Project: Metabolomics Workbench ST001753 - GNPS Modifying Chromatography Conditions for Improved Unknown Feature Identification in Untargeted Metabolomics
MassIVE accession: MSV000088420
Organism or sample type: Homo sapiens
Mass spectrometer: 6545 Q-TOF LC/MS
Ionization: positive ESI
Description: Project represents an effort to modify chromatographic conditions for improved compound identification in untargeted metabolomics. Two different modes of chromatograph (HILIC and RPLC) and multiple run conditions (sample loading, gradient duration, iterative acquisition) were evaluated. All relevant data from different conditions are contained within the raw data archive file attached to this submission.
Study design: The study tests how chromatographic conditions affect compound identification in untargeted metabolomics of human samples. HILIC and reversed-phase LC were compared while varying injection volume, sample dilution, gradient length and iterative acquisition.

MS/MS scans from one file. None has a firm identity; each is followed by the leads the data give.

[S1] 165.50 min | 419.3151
57.0697 49 C4H9+
64.9748 5
71.0853 100 C5H11+
85.1020 70
137.1384 11
149.0226 64 C8H5O3+
188.1255 16
195.8739 6
237.0733 7
238.0785 8
239.0716 15
325.8087 5
355.0665 5
368.8064 8
Assignment: Tentative composition C26H43O4+. This spectrum alone may not be enough to confirm it. (p = 0.69)

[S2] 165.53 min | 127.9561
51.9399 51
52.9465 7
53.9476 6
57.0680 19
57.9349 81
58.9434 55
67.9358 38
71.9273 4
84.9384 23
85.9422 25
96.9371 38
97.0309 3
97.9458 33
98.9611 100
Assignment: Likely inorganic or metal-containing ion. (p = 0.80)

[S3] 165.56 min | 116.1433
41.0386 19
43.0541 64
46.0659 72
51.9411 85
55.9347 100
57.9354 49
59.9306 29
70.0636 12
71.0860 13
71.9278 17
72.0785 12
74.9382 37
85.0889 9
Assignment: C7H18N+; most likely C7H17N as [M+H]+. No structure assigned. Some main peaks are unassigned, so the spectrum may be mixed.

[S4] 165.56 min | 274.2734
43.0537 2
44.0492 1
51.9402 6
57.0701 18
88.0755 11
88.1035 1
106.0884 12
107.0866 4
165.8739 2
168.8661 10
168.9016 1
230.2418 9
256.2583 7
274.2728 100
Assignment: [M+H]+ of C16H35NO2; a weak lead is Lauryldiethanolamine, CCCCCCCCCCCCN(CCO)CCO or something close to it.

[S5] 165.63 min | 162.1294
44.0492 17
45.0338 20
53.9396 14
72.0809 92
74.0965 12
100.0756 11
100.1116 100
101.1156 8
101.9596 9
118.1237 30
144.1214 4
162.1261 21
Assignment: Small ions: 100.1116 C6H14N+, 74.0965 C4H12N+, 72.0809 C4H10N+, 44.0492 C2H6N+.

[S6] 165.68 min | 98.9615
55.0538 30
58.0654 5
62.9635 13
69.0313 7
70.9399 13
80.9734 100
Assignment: Likely inorganic or metal-containing ion. (p = 0.80)

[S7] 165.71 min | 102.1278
41.0387 8 C3H5+ (C3H11N lost)
44.0494 9 C2H6N+ (C4H10 lost)
46.0290 4
46.0652 52 C2H8N+ (C4H8 lost)
51.9385 3
57.0702 10 C4H9+ (C2H7N lost)
58.0650 100 C3H8N+ (C3H8 lost)
72.0800 13 C4H10N+ (C2H6 lost)
73.9304 4
74.0961 59 C4H12N+ (C2H4 lost)
102.1276 54 precursor
Assignment: Likely Triethylamine, CCN(CC)CC (C6H15N, [M+H]+). Likely class: Organonitrogen compounds. (p = 0.80).
Ranked candidates for C6H15N [M+H]+: Triethylamine, CCN(CC)CC (0.80); none of these (0.20)

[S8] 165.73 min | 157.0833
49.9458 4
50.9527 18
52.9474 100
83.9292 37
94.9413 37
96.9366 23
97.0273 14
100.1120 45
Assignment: Likely inorganic or metal-containing ion. A better scan would help confirm this. (p = 0.78)

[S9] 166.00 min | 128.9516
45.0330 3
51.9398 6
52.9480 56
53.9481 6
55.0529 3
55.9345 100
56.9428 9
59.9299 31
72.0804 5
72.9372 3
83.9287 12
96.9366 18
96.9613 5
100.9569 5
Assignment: Likely inorganic or metal-containing ion. (p = 0.80)

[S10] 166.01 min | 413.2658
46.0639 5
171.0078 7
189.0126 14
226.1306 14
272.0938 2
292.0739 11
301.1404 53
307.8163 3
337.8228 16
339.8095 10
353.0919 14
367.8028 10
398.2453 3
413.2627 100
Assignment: [M+Na]+ of C24H38O4; a weak lead is Diisooctyl phthalate, CC(C)CCCCCOC(=O)c1ccccc1C(=O)OCCCCCC(C)C or something close to it.

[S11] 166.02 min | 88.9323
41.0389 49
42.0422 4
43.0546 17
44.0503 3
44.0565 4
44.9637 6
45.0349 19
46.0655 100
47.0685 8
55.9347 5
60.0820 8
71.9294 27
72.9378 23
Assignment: Probably not a sample metabolite as such: iron adduct ion, FeHO2+. (p = 0.97)

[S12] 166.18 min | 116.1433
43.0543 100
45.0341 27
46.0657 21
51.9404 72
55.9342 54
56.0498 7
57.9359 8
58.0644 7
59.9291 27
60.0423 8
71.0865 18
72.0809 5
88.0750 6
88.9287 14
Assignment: C7H18N+; most likely C7H17N as [M+H]+. No structure assigned. Some main peaks are unassigned, so the spectrum may be mixed.

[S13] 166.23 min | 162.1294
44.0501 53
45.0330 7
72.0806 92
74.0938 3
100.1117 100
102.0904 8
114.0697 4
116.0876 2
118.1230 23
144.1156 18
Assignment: Small ions: 100.1117 C6H14N+, 72.0806 C4H10N+, 44.0501 C2H6N+.

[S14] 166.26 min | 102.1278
41.0384 5 C3H5+ (C3H11N lost)
44.0496 15 C2H6N+ (C4H10 lost)
46.0649 34 C2H8N+ (C4H8 lost)
57.0697 3
58.0650 100 C3H8N+ (C3H8 lost)
72.0801 11 C4H10N+ (C2H6 lost)
73.0873 2
74.0960 47 C4H12N+ (C2H4 lost)
102.1269 38 precursor
Assignment: Likely Triethylamine, CCN(CC)CC (C6H15N, [M+H]+). Likely class: Organonitrogen compounds. (p = 0.80).
Ranked candidates for C6H15N [M+H]+: Triethylamine, CCN(CC)CC (0.80); none of these (0.20)

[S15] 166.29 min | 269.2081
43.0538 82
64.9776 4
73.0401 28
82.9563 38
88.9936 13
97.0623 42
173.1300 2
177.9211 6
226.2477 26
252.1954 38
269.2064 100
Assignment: Small ions: 43.0538 C3H7+.
